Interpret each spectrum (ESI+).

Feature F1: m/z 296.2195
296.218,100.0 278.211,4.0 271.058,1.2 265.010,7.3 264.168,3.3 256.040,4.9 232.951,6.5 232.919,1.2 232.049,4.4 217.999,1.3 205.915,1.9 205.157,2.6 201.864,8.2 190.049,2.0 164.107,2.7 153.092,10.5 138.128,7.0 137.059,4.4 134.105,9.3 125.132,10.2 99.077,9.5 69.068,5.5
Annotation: Unassigned. Retention time: 888 s.

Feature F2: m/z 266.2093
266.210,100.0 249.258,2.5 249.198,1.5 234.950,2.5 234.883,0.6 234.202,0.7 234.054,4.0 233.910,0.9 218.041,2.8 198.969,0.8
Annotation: Ion formula probably C14H29NNaO2+. Another ion of the same compound would help confirm this. Retention time: 888 s.

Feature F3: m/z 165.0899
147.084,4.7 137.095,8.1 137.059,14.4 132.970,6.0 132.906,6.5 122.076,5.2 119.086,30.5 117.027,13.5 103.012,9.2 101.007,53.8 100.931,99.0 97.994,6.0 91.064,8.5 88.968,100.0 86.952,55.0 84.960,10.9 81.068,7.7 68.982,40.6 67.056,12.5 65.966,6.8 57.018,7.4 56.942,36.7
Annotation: Precursor loses C2H4 to 137.059. Retention time: 889 s.

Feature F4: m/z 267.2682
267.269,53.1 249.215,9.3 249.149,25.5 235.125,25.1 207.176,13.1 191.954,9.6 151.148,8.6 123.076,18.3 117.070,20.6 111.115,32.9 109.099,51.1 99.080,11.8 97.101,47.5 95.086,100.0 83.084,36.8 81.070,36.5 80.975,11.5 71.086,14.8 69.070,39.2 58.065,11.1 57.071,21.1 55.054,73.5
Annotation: The ion is C18H35O+. Confidence 1.00. Retention time: 895 s.
Peak assignments: 55.054 C4H7+; 57.071 C4H9+; 69.070 C5H9+; 71.086 C5H11+; 81.070 C6H9+; 95.086 C7H11+; 97.101 C7H13+; 99.080 C6H11O+; 151.148 C11H19+; 267.269 precursor

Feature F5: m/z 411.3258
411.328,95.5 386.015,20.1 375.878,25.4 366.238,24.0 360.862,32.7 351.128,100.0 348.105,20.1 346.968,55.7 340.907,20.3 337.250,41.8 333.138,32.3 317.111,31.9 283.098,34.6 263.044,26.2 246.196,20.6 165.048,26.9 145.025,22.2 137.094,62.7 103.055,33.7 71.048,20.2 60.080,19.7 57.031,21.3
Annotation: Unknown. Retention time: 895 s.

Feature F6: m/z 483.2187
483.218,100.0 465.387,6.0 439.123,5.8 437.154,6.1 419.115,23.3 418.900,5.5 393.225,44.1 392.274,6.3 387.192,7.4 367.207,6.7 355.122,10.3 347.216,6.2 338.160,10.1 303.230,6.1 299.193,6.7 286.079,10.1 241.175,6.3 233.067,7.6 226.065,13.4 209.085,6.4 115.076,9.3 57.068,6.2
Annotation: Unassigned. Retention time: 886 s.

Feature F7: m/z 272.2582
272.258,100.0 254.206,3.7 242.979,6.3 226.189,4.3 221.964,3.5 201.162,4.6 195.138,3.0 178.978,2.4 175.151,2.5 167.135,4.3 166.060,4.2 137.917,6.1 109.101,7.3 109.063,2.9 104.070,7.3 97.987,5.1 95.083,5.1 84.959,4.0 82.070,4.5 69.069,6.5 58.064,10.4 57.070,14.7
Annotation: Ion formula probably C16H34NO2+. Retention time: 897 s.

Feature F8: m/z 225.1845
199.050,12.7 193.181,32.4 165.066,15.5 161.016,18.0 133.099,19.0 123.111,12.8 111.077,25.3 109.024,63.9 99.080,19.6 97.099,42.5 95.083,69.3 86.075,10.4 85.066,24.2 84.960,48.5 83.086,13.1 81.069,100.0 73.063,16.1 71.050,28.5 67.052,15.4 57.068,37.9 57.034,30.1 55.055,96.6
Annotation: Ion formula probably C14H25O2+. Some main peaks are unassigned, so the spectrum may be mixed. Retention time: 896 s.

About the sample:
MS platform: 6545 Q-TOF LC/MS
This injection: run type: blank
Data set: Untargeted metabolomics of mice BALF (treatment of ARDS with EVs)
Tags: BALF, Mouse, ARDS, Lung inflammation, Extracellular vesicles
